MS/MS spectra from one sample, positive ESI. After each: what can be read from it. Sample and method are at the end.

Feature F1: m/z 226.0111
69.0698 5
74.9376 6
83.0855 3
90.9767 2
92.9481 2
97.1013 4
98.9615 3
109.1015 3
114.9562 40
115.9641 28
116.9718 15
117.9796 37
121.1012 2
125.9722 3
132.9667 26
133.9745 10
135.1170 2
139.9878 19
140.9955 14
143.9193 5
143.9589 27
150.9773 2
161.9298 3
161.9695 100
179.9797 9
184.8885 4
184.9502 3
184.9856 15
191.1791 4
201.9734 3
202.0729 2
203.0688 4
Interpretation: Reads as inorganic or metal-containing ion. Estimated probability 0.80. It comes off at 7.0 min.

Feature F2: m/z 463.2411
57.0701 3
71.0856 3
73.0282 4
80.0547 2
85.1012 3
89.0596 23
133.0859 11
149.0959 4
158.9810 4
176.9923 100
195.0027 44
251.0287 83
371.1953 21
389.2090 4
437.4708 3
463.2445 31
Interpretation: A weak lead: LPG O-14:1, C20H41O8P, [M+Na]+. A better scan would help confirm this. Estimated probability 0.56. It comes off at 7.1 min.
Peaks: 463.2445 C20H41NaO8P+ (precursor); 371.1953 C17H33NaO5P+; 251.0287 C6H13NaO7P+; 195.0027 C3H9NaO6P+; 176.9923 C3H7NaO5P+; 133.0859 C6H13O3+; 89.0596 C4H9O2+

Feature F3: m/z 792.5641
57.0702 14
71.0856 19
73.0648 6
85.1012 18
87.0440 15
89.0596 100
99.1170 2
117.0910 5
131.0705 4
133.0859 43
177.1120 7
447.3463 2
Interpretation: Likely CCCCCCCCCCOCCOCCOCCOCCOCCOCCOCCOCCOCCOCCOCCOCCOCCOCCO or a close isomer (C38H78O15, [M+NH4]+). Class: Organooxygen compounds. Estimated probability 0.71. It comes off at 7.1 min.
Structure candidates for C38H78O15 [M+NH4]+, most likely first: CCCCCCCCCCOCCOCCOCCOCCOCCOCCOCCOCCOCCOCCOCCOCCOCCOCCO (71%); none of these (29%)
Peaks: 177.1120 C8H17O4+; 133.0859 C6H13O3+; 117.0910 C6H13O2+; 89.0596 C4H9O2+; 87.0440 C4H7O2+; 85.1012 C6H13+; 73.0648 C4H9O+; 71.0856 C5H11+; 57.0702 C4H9+

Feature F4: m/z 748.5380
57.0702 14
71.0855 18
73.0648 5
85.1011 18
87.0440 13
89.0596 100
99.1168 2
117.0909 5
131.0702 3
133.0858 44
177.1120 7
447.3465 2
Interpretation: [M+NH4]+ of C36H74O14; a weak lead is CCCCCCCCCCOCCOCCOCCOCCOCCOCCOCCOCCOCCOCCOCCOCCOCCO or something close to it. Class: Organooxygen compounds. Estimated probability 0.61. It comes off at 7.2 min.
Structure candidates for C36H74O14 [M+NH4]+, most likely first: CCCCCCCCCCOCCOCCOCCOCCOCCOCCOCCOCCOCCOCCOCCOCCOCCO (61%); none of these (39%)
Peaks: 177.1120 C8H17O4+; 133.0858 C6H13O3+; 117.0909 C6H13O2+; 89.0596 C4H9O2+; 87.0440 C4H7O2+; 85.1011 C6H13+; 73.0648 C4H9O+; 71.0855 C5H11+; 57.0702 C4H9+

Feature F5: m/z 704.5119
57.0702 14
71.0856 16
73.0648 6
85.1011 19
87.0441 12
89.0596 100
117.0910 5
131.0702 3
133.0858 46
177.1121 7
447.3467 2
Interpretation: [M+NH4]+ of C34H70O13; a weak lead is CCCCCCCCCCOCCOCCOCCOCCOCCOCCOCCOCCOCCOCCOCCOCCO or something close to it. Class: Organooxygen compounds. Estimated probability 0.58. It comes off at 7.2 min.
Structure candidates for C34H70O13 [M+NH4]+, most likely first: CCCCCCCCCCOCCOCCOCCOCCOCCOCCOCCOCCOCCOCCOCCOCCO (58%); none of these (42%)
Peaks: 177.1121 C8H17O4+; 133.0858 C6H13O3+; 117.0910 C6H13O2+; 89.0596 C4H9O2+; 87.0441 C4H7O2+; 85.1011 C6H13+; 73.0648 C4H9O+; 71.0856 C5H11+; 57.0702 C4H9+

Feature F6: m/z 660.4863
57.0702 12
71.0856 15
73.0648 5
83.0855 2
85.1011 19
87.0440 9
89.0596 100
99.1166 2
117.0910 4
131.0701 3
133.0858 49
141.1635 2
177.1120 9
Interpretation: [M+NH4]+ of C32H66O12; a weak lead is CCCCCCCCCCOCCOCCOCCOCCOCCOCCOCCOCCOCCOCCOCCO or something close to it. Estimated probability 0.61. It comes off at 7.2 min.
Structure candidates for C32H66O12 [M+NH4]+, most likely first: CCCCCCCCCCOCCOCCOCCOCCOCCOCCOCCOCCOCCOCCOCCO (61%); none of these (39%)
Peaks: 177.1120 C8H17O4+; 133.0858 C6H13O3+; 89.0596 C4H9O2+; 87.0440 C4H7O2+; 85.1011 C6H13+; 73.0648 C4H9O+; 71.0856 C5H11+; 57.0702 C4H9+

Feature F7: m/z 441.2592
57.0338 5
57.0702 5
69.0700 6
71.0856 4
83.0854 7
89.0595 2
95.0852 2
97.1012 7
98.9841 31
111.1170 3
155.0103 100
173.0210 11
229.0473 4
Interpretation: A weak lead: LPG O-14:1, C20H41O8P, [M+H]+. Estimated probability 0.64. It comes off at 7.2 min.
Peaks: 229.0473 C6H14O7P+; 173.0210 C3H10O6P+; 155.0103 C3H8O5P+; 98.9841 H4O4P+; 97.1012 C7H13+; 83.0854 C6H11+; 69.0700 C5H9+; 57.0702 C4H9+; 57.0338 C3H5O+

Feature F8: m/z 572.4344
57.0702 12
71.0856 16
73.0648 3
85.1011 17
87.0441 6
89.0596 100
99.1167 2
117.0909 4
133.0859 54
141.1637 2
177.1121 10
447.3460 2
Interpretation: [M+NH4]+ of C28H58O10; a weak lead is CCCCCCCCCCOCCOCCOCCOCCOCCOCCOCCOCCOCCO or something close to it. Class: Organooxygen compounds. Estimated probability 0.54. It comes off at 7.2 min.
Structure candidates for C28H58O10 [M+NH4]+, most likely first: CCCCCCCCCCOCCOCCOCCOCCOCCOCCOCCOCCOCCO (54%); CC(C)CCCCCCCOCCOCCOCCOCCOCCOCCOCCOCCOCCO (4%); none of these (42%)
Peaks: 177.1121 C8H17O4+; 133.0859 C6H13O3+; 89.0596 C4H9O2+; 87.0441 C4H7O2+; 85.1011 C6H13+; 71.0856 C5H11+; 57.0702 C4H9+

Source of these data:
Sample origin: Mandrillus sphinx
Instrument: Q Exactive
Preparation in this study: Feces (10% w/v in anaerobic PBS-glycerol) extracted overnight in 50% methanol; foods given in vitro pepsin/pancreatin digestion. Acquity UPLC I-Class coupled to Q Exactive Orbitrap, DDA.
Extract: 50% methanol
Method: LC-MS/MS, Q Exactive, DDA
Material: feces
Data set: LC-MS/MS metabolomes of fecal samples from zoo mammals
Tags: Feces
Repository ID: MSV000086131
